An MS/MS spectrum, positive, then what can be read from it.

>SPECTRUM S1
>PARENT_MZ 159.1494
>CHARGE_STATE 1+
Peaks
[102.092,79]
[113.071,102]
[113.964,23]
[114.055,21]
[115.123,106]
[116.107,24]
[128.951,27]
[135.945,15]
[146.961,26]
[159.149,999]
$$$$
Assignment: Ion C8H19N2O+, likely [M+H]+ of C8H18N2O; structure open. tR 18 s.

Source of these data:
Organism: Homo sapiens
Instrument: Q Exactive
Preparation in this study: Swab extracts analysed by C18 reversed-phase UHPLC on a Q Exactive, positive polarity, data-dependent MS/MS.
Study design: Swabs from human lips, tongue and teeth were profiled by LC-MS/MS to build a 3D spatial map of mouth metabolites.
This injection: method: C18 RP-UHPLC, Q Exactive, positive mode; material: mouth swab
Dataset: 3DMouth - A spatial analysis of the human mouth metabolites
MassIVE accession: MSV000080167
